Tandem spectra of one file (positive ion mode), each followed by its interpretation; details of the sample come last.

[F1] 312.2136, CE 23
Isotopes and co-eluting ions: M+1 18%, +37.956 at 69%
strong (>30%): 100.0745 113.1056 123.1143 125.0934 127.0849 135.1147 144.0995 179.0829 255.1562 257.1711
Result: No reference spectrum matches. Formula: undetermined. Fragments with one fitting formula: 113.1056 C6H13N2+. Retention 4.6 min.

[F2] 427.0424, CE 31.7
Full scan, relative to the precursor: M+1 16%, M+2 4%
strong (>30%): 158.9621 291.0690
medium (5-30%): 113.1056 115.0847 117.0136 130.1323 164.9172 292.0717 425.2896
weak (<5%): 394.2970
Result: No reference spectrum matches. Formula: undetermined. Fragments with one fitting formula: 130.1323 C6H16N3+, 115.0847 C5H11N2O+, 113.1056 C6H13N2+. Retention 6.3 min.

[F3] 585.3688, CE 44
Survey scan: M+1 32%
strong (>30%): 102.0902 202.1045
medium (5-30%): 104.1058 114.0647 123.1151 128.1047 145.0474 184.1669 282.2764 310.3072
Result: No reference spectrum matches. Formula: undetermined. Fragments with one fitting formula: 123.1151 C9H15+, 114.0647 C4H8N3O+, 104.1058 C5H14NO+. Retention 4.2 min.

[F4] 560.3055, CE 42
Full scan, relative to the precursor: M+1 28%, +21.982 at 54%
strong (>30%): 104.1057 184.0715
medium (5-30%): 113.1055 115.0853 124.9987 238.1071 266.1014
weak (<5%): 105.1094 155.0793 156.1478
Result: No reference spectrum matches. Formula: undetermined. Fragments with one fitting formula: 115.0853 C5H11N2O+, 113.1055 C6H13N2+, 104.1057 C5H14NO+. Commonly read as 104.1057 (choline), though other structures fit. Retention 4.8 min.

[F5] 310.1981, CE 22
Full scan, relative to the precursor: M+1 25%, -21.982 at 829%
strong (>30%): 118.0850 [C5H12NO2+ (C12H16O2 lost)] 124.1109 [C8H14N+ (C9H14O4 lost)] 135.1142 141.0679 [C11H9+ (C6H19NO4 lost)] 144.0998 [C7H14NO2+ (C10H14O2 lost)] 155.1413 [C10H19O+ (C7H9NO3 lost)] 255.1571 [C14H23O4+ (C3H5N lost)]
medium (5-30%): 109.0997 [C8H13+] 153.1259 [C10H17O+ (C7H11NO3 lost)] 257.1718 [C14H25O4+ (C3H3N lost)]
Result: Best ion formula, uncertain: C17H28NO4+. (p = 0.61). Retention 4.6 min.

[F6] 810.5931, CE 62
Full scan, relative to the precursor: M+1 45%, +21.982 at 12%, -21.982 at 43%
strong (>30%): 184.0710 [C5H15NO4P+]
medium (5-30%): 112.8946 114.0645 124.9983 [C2H6O4P+] 146.9792 185.0742
weak (<5%): 104.1049 114.8906
Result: Ion C46H85NO8P+, likely [M+H]+ of C46H84NO8P; structure open. (p = 0.90). Retention 2.8 min.

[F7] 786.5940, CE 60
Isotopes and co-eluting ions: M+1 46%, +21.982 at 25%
strong (>30%): 114.0646 184.0712 [C5H15NO4P+]
medium (5-30%): 112.8940 124.9980 [C2H6O4P+] 185.0748
weak (<5%): 102.0887 114.8912 115.0673 136.0468 146.9797
Result: Composition C44H85NO8P+; not identified further. Class: Glycerophospholipids. (p = 0.96). Retention 3.0 min.

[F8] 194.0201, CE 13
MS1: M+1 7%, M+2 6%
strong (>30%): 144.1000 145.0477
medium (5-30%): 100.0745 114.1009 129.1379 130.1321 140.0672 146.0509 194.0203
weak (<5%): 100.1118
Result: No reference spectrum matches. Formula: undetermined. Retention 6.5 min.

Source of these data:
Source: Homo sapiens
Instrument: Agilent 6550 QTOF
Method: HILIC positive mode
Material: follicular fluid
This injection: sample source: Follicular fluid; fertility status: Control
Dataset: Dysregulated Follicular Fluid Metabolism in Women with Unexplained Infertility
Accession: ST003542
